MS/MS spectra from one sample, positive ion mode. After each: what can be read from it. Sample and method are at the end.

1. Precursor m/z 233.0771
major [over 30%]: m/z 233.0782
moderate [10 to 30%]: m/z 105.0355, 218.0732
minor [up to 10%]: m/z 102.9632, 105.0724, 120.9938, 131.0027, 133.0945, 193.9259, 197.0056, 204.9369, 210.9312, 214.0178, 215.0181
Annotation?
Tentative composition C11H14NaO4+. This scan alone may not settle the call. Retention time: 1.2 min.

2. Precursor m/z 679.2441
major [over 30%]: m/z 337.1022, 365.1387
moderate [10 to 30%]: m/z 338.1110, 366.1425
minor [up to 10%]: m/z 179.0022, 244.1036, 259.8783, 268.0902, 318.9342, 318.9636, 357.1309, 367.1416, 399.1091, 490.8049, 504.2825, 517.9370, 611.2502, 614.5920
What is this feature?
Tentative composition C35H35N8O5S+. This scan alone may not settle the call. Retention time: 0.8 min.
Candidates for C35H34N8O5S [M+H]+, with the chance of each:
- [C-]#[N+]C(=Cc1cc2c(s1)-c1ccc(N(C)CCOC(=O)NCc3ccc(COc4nc(N)nc5nc[nH]c45)cc3)cc1C2(C)C)C(=O)OC, p=19%
- COC(=O)C(C#N)=Cc1cc2c(s1)-c1ccc(N(C)CCOC(=O)NCc3ccc(COc4nc(N)nc5nc[nH]c45)cc3)cc1C2(C)C, p=10%
- something else, p=71%

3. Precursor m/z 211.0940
major [over 30%]: m/z 149.0578 [C7H10NaO2+ (loss of C2H6O2)]
moderate [10 to 30%]: m/z 96.0441, 105.0335 [C7H5O+], 190.9623
minor [up to 10%]: m/z 95.0477, 96.9933, 105.1263, 113.9624, 150.0591, 170.9541, 183.0068, 183.0330, 187.0585, 199.0430
Annotation?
Tentative composition C9H16NaO4+. This scan alone may not settle the call. Retention time: 1.8 min.

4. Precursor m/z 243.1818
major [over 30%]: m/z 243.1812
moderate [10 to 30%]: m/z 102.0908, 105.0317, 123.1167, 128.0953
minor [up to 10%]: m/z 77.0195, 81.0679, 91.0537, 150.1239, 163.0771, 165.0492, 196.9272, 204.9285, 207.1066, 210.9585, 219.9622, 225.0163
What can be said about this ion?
Small ions: 123.1167 C9H15+, 91.0537 C7H7+. Often a marker: 91.0537 (benzyl or tropylium); isomers are possible. Retention time: 1.7 min.

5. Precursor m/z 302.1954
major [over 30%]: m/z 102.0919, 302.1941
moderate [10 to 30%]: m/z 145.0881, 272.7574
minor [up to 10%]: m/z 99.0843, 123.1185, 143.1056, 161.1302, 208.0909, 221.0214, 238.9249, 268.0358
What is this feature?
Tentative composition C15H28NO5+. This scan alone may not settle the call. Retention time: 0.9 min.

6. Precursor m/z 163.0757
major [over 30%]: m/z 105.0326 [C7H5O+ (loss of C3H6O)], 163.0763 [C10H11O2+ (precursor)]
moderate [10 to 30%]: m/z 106.0381
minor [up to 10%]: m/z 98.9533, 117.0519, 122.0326, 139.9829, 145.0959, 150.0678, 152.0571
Best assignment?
Likely formula C10H10O2 ([M+H]+, ion C10H11O2+). Retention time: 1.8 min.
Candidates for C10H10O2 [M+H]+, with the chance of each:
- Benzoylacetone, CC(=O)CC(=O)c1ccccc1, p=42%
- 1-(7-methoxycyclohepta-1,3,4,6-tetraen-1-yl)ethanone, COC1=CC=C=CC=C1C(C)=O, p=10%
- Allyl benzoate, C=CCOC(=O)c1ccccc1, p=9%
- something else, p=39%

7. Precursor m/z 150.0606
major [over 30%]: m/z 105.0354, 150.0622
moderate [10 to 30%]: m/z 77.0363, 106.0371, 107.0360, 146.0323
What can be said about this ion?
Tentative composition C7H10NaO2+. What was isolated is the M+1 isotope of that ion. Retention time: 1.9 min.

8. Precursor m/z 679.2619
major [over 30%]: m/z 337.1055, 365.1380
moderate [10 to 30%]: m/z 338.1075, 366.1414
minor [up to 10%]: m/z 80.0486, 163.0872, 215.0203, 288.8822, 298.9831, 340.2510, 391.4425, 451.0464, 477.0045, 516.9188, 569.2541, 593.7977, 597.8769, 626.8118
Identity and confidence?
Formula candidates: C37H40N2NaO9+ 0.10. Retention time: 0.8 min.

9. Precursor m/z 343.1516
major [over 30%]: m/z 163.0755 [C10H11O2+]
moderate [10 to 30%]: m/z 105.0340 [C7H5O+], 164.0778
minor [up to 10%]: m/z 89.0660, 118.9206, 186.9384, 203.0796, 233.0558, 235.0935, 261.1030, 272.8600, 286.9106, 304.8593, 326.8798, 336.8523, 340.9005, 341.2823
What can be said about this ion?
Tentative composition C20H23O5+. This scan alone may not settle the call. Retention time: 1.5 min.
Candidates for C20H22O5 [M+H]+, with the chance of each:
- Di(propylene glycol) dibenzoate, CC(COCC(C)OC(=O)c1ccccc1)OC(=O)c1ccccc1, p=50%
- 2-(2-benzoyloxypropoxy)propyl benzoate, CC(COC(=O)c1ccccc1)OCC(C)OC(=O)c1ccccc1, p=4%
- something else, p=46%

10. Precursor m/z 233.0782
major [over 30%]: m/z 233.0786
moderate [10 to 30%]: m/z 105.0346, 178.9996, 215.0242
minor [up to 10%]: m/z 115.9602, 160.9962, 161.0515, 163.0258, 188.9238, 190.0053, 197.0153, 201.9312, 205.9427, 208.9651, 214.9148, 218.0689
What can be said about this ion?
Tentative composition C11H14NaO4+. This scan alone may not settle the call. Retention time: 0.5 min.

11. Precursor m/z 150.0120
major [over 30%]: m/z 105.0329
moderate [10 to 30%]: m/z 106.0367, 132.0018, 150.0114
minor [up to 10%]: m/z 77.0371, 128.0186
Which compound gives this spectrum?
Formula candidates: C6H4N3S+ 0.19. Neutral losses: H2O to 132.0018. Retention time: 1.8 min.

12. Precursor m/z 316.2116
major [over 30%]: m/z 149.0593 [C9H9O2+]
moderate [10 to 30%]: m/z 150.0616, 316.2110 [C16H30NO5+ (precursor)]
minor [up to 10%]: m/z 102.0901, 105.0326 [C7H5O+]
What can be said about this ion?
Tentative composition C16H30NO5+. This scan alone may not settle the call. Retention time: 2.0 min.

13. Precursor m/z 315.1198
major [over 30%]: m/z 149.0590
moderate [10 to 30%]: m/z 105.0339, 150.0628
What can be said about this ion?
Formula candidates: C13H19N2O7+ 0.14. Retention time: 0.8 min.

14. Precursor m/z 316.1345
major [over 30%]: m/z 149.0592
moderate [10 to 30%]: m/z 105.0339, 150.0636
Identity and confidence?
Formula candidates: C21H18NO2+ 0.21; C18H19FNO3+ 0.11. Retention time: 1.2 min.

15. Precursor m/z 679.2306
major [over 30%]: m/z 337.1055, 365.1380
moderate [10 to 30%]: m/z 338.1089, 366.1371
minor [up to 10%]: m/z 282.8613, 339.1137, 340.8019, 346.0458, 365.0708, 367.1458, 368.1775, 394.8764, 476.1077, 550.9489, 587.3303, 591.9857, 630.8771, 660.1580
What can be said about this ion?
Formula candidates: C38H40KO9+ 0.24. Retention time: 0.6 min.

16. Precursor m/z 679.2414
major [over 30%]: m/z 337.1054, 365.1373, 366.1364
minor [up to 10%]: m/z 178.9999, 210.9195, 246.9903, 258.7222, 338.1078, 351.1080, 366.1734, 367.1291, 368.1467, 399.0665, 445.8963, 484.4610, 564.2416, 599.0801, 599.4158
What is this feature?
Tentative composition C35H35N8O5S+. This scan alone may not settle the call. Retention time: 1.6 min.
Candidates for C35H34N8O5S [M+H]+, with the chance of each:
- [C-]#[N+]C(=Cc1cc2c(s1)-c1ccc(N(C)CCOC(=O)NCc3ccc(COc4nc(N)nc5nc[nH]c45)cc3)cc1C2(C)C)C(=O)OC, p=19%
- COC(=O)C(C#N)=Cc1cc2c(s1)-c1ccc(N(C)CCOC(=O)NCc3ccc(COc4nc(N)nc5nc[nH]c45)cc3)cc1C2(C)C, p=7%
- something else, p=74%

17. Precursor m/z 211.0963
major [over 30%]: m/z 149.0592 [C9H9O2+ from *CCOC(=O)c1ccccc1]
moderate [10 to 30%]: m/z 105.0339 [C7H5O+ benzoyl], 150.0644, 151.0672
minor [up to 10%]: m/z 89.0600 [C4H9O2+ from *CCOCCO], 109.0621, 131.0001, 163.0295, 168.9433, 175.1182, 184.7779, 185.0166, 187.0247, 189.9460, 192.9017, 193.0816, 198.9903, 199.0923
Best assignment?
Likely 2-(2-Hydroxyethoxy)ethyl benzoate, O=C(OCCOCCO)c1ccccc1 (C11H14O4, [M+H]+). This scan alone may not settle the call. Retention time: 1.8 min.
Candidates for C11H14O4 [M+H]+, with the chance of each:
- 2-(2-Hydroxyethoxy)ethyl benzoate, O=C(OCCOCCO)c1ccccc1, p=71%
- something else, p=29%

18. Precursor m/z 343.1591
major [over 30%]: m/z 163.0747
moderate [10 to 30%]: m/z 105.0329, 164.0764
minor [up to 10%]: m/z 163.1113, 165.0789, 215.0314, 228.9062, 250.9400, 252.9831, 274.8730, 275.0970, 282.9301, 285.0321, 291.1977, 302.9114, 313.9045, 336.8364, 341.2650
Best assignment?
Formula candidates: C13H27O10+ 0.23. Retention time: 0.9 min.

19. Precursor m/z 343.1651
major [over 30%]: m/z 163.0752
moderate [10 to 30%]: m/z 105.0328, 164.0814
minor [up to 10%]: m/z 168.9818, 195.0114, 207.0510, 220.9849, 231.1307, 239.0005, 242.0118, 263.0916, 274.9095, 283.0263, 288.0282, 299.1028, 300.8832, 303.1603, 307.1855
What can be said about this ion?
Formula candidates: C19H23N2O4+ 0.43. Retention time: 2.0 min.

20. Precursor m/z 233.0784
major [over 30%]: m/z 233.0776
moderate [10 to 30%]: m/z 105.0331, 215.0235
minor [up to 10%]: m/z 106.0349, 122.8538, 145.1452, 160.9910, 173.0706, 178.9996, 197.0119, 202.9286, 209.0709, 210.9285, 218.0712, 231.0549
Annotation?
Composition C11H14NaO4+; not identified further. Another ion of the same compound would help confirm this. Retention time: 1.7 min.

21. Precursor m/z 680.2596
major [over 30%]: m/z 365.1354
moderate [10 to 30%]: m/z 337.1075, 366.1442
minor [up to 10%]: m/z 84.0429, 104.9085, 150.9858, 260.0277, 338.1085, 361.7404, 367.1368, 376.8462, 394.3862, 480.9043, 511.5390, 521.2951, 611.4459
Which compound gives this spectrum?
Formula candidates: C38H38N3O9+ 0.09. Retention time: 1.1 min.

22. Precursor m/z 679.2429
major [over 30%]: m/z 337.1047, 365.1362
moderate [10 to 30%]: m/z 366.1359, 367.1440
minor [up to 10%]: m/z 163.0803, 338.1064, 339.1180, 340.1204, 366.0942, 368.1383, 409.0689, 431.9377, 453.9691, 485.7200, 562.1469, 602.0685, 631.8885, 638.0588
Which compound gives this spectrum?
Tentative composition C35H35N8O5S+. This scan alone may not settle the call. Retention time: 1.2 min.
Candidates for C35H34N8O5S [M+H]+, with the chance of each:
- [C-]#[N+]C(=Cc1cc2c(s1)-c1ccc(N(C)CCOC(=O)NCc3ccc(COc4nc(N)nc5nc[nH]c45)cc3)cc1C2(C)C)C(=O)OC, p=10%
- COC(=O)C(C#N)=Cc1cc2c(s1)-c1ccc(N(C)CCOC(=O)NCc3ccc(COc4nc(N)nc5nc[nH]c45)cc3)cc1C2(C)C, p=4%
- something else, p=86%

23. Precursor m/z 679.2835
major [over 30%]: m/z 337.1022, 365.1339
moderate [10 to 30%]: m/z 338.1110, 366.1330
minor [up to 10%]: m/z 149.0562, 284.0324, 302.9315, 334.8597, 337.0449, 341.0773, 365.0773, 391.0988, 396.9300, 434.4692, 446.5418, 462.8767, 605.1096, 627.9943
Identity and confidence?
Formula candidates: C34H44N2NaO11+ 0.12. Retention time: 1.5 min.

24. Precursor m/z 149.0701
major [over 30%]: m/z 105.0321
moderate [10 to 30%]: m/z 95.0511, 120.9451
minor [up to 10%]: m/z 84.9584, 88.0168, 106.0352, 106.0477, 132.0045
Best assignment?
Tentative composition C8H9N2O+. This scan alone may not settle the call. Retention time: 1.4 min.

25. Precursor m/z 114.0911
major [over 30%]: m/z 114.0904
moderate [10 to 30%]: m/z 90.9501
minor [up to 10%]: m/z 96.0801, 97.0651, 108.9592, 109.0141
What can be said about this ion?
Likely formula C6H11NO ([M+H]+, ion C6H12NO+). Retention time: 1.0 min.

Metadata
Acquired on: maXis
Run type: blank
Data set: Danone fermentation study
